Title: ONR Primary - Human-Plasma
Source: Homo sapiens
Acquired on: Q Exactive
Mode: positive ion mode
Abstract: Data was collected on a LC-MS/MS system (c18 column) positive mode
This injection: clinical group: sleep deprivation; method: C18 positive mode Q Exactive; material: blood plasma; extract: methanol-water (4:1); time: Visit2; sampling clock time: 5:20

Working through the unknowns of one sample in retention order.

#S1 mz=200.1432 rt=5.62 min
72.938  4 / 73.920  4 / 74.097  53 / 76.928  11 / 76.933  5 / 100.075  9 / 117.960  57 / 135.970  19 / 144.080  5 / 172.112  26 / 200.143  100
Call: Ion formula C14H18N+; adduct and structure open. This scan alone may not settle the call.

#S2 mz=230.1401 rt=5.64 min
52.933  2 / 124.087  4 (C6H10N3+) / 148.087  16 (C8H10N3+ (loss of C4H6N2)) / 205.173  3 / 230.140  100 (precursor)
Call: C12H16N5+; most likely C12H15N5 as [M+H]+. No structure assigned. (p = 0.77)

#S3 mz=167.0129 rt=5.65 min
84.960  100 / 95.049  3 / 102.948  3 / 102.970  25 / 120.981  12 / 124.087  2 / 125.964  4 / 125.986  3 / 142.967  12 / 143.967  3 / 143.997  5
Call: Likely inorganic or metal-containing ion. (p = 0.80)

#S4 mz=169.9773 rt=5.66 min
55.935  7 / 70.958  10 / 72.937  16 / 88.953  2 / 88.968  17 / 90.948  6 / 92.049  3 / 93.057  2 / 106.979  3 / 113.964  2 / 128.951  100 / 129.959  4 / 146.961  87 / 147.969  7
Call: Likely inorganic or metal-containing ion. (p = 0.80)

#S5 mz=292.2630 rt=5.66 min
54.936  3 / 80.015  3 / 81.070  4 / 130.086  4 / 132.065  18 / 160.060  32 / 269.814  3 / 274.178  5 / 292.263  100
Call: Unknown.

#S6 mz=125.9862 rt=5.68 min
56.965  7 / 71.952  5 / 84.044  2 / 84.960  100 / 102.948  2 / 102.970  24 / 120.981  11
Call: Probably not a sample metabolite as such: calcium adduct ion, CaC3H4NO2+. (p = 0.65)

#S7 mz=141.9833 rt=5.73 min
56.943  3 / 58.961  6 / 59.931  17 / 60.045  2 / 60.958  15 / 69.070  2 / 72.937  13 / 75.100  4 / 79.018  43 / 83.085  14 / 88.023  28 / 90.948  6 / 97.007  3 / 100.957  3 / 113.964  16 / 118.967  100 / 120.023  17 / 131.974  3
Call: Low-mass fragments fit 79.018 C5H3O+.

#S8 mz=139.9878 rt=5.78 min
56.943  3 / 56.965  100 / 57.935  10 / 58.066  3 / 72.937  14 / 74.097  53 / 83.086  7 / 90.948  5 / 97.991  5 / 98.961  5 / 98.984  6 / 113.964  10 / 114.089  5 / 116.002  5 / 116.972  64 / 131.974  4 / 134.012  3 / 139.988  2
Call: Likely inorganic or metal-containing ion. (p = 0.80)

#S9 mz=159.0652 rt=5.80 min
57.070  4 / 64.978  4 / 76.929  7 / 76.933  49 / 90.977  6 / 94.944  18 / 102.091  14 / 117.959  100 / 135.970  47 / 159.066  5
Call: Likely inorganic or metal-containing ion. (p = 0.80)

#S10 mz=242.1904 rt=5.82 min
68.018  6 / 168.797  7 / 200.144  11 (C14H18N+ (loss of C3H6)) / 214.160  12 (C15H20N+ (loss of C2H4)) / 242.191  100 (precursor)
Call: C17H24N+; most likely C17H23N as [M+H]+. No structure assigned. (p = 0.75).
Chance of each structure for C17H23N [M+H]+: C=CCC1NC2(CCCCC2)Cc2ccccc21 (0.11) | N-cyclohexa-1,3-dien-1-yl-4-ethyl-3-propan-2-ylaniline, CCc1ccc(NC2=CC=CCC2)cc1C(C)C (0.03) | not listed (0.86)

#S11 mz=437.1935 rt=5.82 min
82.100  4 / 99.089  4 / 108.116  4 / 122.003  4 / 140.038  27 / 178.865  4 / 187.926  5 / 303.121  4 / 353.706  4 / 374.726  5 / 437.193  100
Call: Best ion formula, uncertain: C24H30NaO6+. This scan alone may not settle the call.

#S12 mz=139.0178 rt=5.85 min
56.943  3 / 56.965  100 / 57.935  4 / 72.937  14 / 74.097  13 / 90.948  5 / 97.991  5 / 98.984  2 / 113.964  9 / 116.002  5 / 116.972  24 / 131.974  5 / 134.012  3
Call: Likely inorganic or metal-containing ion. (p = 0.80)

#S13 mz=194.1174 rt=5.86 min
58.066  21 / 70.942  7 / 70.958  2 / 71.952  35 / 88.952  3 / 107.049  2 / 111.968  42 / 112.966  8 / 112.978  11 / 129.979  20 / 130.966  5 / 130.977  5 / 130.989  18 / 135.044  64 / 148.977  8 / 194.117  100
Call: Tentatively (4-carboxyphenyl)methyl-trimethylazanium, C[N+](C)(C)Cc1ccc(C(=O)O)cc1 (C11H16NO2, [M]+).

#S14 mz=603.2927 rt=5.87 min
81.070  9 (C6H9+) / 95.085  12 (C7H11+) / 98.984  56 (H4O4P+) / 121.101  13 (C9H13+) / 131.086  9 (C10H11+) / 133.101  26 (C10H13+) / 145.100  11 (C11H13+) / 147.116  9 (C11H15+) / 155.010  100 (C3H8O5P+) / 159.117  9 (C12H15+) / 175.148  9 (C13H19+) / 189.164  10 (C14H21+) / 199.148  9 (C15H19+) / 203.179  16 (C15H23+) / 269.225  72 (C20H29+) / 287.235  69 / 317.063  11 (C9H18O10P+) / 361.274  16 (C23H37O3+)
Call: Best ion formula, uncertain: C29H48O11P+. (p = 0.69)

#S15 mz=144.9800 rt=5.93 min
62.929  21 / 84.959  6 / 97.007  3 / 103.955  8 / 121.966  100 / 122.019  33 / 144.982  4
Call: Likely inorganic or metal-containing ion. (p = 0.80)
